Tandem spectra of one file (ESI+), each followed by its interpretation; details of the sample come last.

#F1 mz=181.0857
65.931;3 69.989;3 71.074;3
72.054;3 75.891;3 91.054;3(C7H7+ (loss of C3H6O3))
93.069;6(C7H9+ (loss of C3H4O3)) 97.064;3(C6H9O+ (loss of C4H4O2)) 98.108;3
100.014;3 104.926;3 105.045;5
107.085;6(C8H11+ (loss of C2H2O3)) 121.063;8 121.100;7
125.059;7(C7H9O2+ (loss of C3H4O)) 135.080;16(C9H11O+ (loss of CH2O2)) 135.116;5
139.074;7(C8H11O2+ (loss of C2H2O)) 140.032;3 153.054;8(C8H9O3+ (loss of C2H4))
153.090;10(C9H13O2+ (loss of CO)) 163.037;7 163.074;15(C10H11O2+ (loss of H2O))
163.111;9 181.085;100(C10H13O3+ precursor)
Likely formula C10H12O3 ([M+H]+, ion C10H13O3+). Confidence 0.82. Retention 9 s.

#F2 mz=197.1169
81.968;6 99.043;5(C5H7O2+ (loss of C6H10O)) 135.117;23(C10H15+ (loss of CH2O3))
137.058;9(C8H9O2+ (loss of C3H8O)) 137.096;5(C9H13O+ (loss of C2H4O2)) 151.074;21(C9H11O2+ (loss of C2H6O))
155.068;8 158.170;6 167.067;5
169.100;5 172.065;5 179.068;9
179.106;48(C11H15O2+ (loss of H2O)) 185.024;7 197.116;100(C11H17O3+ precursor)
Likely Loliolide, CC1(C)CC(O)CC2(C)OC(=O)C=C12 or a close isomer (C11H16O3, [M+H]+). Confidence 0.77. Retention 9 s.
Chance of each structure for C11H16O3 [M+H]+: Loliolide, CC1(C)CC(O)CC2(C)OC(=O)C=C12, p=0.43; not listed, p=0.57

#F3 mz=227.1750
100.112;61(C6H14N+) 209.164;43(C12H21N2O+ (loss of H2O)) 227.175;100(C12H23N2O2+ precursor)
Tentatively 1,8-diazacyclotetradecane-2,7-dione, O=C1CCCCC(=O)NCCCCCCN1 (C12H22N2O2, [M+H]+). Confidence 0.65. Retention 13 s.
Chance of each structure for C12H22N2O2 [M+H]+: 1,8-diazacyclotetradecane-2,7-dione, O=C1CCCCC(=O)NCCCCCCN1, p=0.65; not listed, p=0.35

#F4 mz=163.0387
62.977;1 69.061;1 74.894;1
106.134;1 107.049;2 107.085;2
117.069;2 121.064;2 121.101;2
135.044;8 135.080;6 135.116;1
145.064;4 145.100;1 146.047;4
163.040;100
Ion formula probably C9H7O3+. May be an in-source fragment. Retention 14 s.

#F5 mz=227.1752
100.112;62(C6H14N+) 209.164;42(C12H21N2O+ (loss of H2O)) 227.175;100(C12H23N2O2+ precursor)
Tentatively 1,8-diazacyclotetradecane-2,7-dione, O=C1CCCCC(=O)NCCCCCCN1 (C12H22N2O2, [M+H]+). Confidence 0.65. Retention 15 s.
Chance of each structure for C12H22N2O2 [M+H]+: 1,8-diazacyclotetradecane-2,7-dione, O=C1CCCCC(=O)NCCCCCCN1, p=0.65; not listed, p=0.35

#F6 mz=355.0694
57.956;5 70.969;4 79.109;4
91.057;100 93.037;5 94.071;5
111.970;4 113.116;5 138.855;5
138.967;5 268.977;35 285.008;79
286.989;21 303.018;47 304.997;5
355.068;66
Likely siloxane background ion. This scan alone may not settle the call. Confidence 0.92. Retention 17 s.

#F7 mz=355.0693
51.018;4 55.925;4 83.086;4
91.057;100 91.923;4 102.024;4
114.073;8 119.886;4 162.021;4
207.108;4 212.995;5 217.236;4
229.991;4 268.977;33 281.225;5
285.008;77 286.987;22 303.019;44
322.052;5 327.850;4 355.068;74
Likely siloxane background ion. This scan alone may not settle the call. Confidence 0.93. Retention 19 s.

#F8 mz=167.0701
51.923;2 67.077;2 79.054;11(C6H7+ (loss of C3H4O3))
93.069;2(C7H9+ (loss of C2H2O3)) 105.032;4(C7H5O+ (loss of C2H6O2)) 107.048;2(C7H7O+ (loss of C2H4O2))
107.085;4 111.043;4(C6H7O2+ (loss of C3H4O)) 111.080;4(C7H11O+ (loss of C2O2))
121.064;12(C8H9O+ (loss of CH2O2)) 121.100;6 123.079;6(C8H11O+ (loss of CO2))
125.059;7(C7H9O2+ (loss of C2H2O)) 125.095;5 125.126;2
139.038;6(C7H7O3+ (loss of C2H4)) 139.075;14(C8H11O2+ (loss of CO)) 139.111;2
149.022;7 149.060;8(C9H9O2+ (loss of H2O)) 149.095;10
159.082;2 165.068;4 167.069;100(C9H11O3+ precursor)
Likely formula C9H10O3 ([M+H]+, ion C9H11O3+). Confidence 0.78. Retention 21 s.

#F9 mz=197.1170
73.051;4 88.120;4 95.876;5
97.027;5(C5H5O2+) 107.085;6(C8H11+ (loss of C3H6O3)) 109.064;6(C7H9O+ (loss of C4H8O2))
135.116;24(C10H15+ (loss of CH2O3)) 137.058;12(C8H9O2+ (loss of C3H8O)) 137.095;9(C9H13O+ (loss of C2H4O2))
151.038;4 151.074;14(C9H11O2+ (loss of C2H6O)) 151.111;8(C10H15O+ (loss of CH2O2))
161.095;12(C11H13O+ (loss of 2 H2O)) 162.896;5 167.853;5
169.049;5 169.101;5 176.831;5
179.069;12 179.106;62(C11H15O2+ (loss of H2O)) 197.116;100(C11H17O3+ precursor)
Likely Loliolide, CC1(C)CC(O)CC2(C)OC(=O)C=C12 or a close isomer (C11H16O3, [M+H]+). Class: Benzofurans. Confidence 0.81. Retention 23 s.
Chance of each structure for C11H16O3 [M+H]+: Loliolide, CC1(C)CC(O)CC2(C)OC(=O)C=C12, p=0.42; not listed, p=0.58

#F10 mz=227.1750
100.112;61(C6H14N+) 209.164;42(C12H21N2O+ (loss of H2O)) 227.175;100(C12H23N2O2+ precursor)
Tentatively 1,8-diazacyclotetradecane-2,7-dione, O=C1CCCCC(=O)NCCCCCCN1 (C12H22N2O2, [M+H]+). Confidence 0.65. Retention 26 s.
Chance of each structure for C12H22N2O2 [M+H]+: 1,8-diazacyclotetradecane-2,7-dione, O=C1CCCCC(=O)NCCCCCCN1, p=0.65; not listed, p=0.35

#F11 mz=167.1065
64.044;4 75.060;4 79.054;17(C6H7+ (loss of C4H8O2))
93.070;10(C7H9+ (loss of C3H6O2)) 100.017;4 107.085;12(C8H11+ (loss of C2H4O2))
109.142;3 111.079;6(C7H11O+ (loss of C3H4O)) 121.064;22(C8H9O+ (loss of C2H6O))
121.100;11(C9H13+ (loss of CH2O2)) 123.080;4(C8H11O+ (loss of C2H4O)) 125.059;11(C7H9O2+ (loss of C3H6))
125.096;7(C8H13O+ (loss of C2H2O)) 139.038;12 139.075;25(C8H11O2+ (loss of C2H4))
139.110;5 149.023;10 149.059;19
149.095;17(C10H13O+ (loss of H2O)) 167.105;100(C10H15O2+ precursor)
Likely formula C10H14O2 ([M+H]+, ion C10H15O2+). Confidence 0.82. Retention 27 s.

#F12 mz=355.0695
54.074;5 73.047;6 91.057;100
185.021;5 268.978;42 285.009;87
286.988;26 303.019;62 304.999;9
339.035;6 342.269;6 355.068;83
Likely siloxane background ion. This scan alone may not settle the call. Confidence 0.92. Retention 30 s.

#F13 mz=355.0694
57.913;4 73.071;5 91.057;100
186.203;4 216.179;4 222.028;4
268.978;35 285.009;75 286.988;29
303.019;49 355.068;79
Likely siloxane background ion. This scan alone may not settle the call. Confidence 0.93. Retention 32 s.

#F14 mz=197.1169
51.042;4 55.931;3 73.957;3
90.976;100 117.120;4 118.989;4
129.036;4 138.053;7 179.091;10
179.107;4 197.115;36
Ion formula probably C11H17O3+. This scan alone may not settle the call. Retention 34 s.

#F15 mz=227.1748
100.112;63(C6H14N+) 209.164;43(C12H21N2O+ (loss of H2O)) 227.175;100(C12H23N2O2+ precursor)
Tentatively 1,8-diazacyclotetradecane-2,7-dione, O=C1CCCCC(=O)NCCCCCCN1 (C12H22N2O2, [M+H]+). Confidence 0.65. Retention 42 s.
Chance of each structure for C12H22N2O2 [M+H]+: 1,8-diazacyclotetradecane-2,7-dione, O=C1CCCCC(=O)NCCCCCCN1, p=0.65; not listed, p=0.35

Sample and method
Source given for the study: environmental samples
Acquired on: LTQ Orbitrap Elite
Sample: material: sea spray aerosol on filter
Project: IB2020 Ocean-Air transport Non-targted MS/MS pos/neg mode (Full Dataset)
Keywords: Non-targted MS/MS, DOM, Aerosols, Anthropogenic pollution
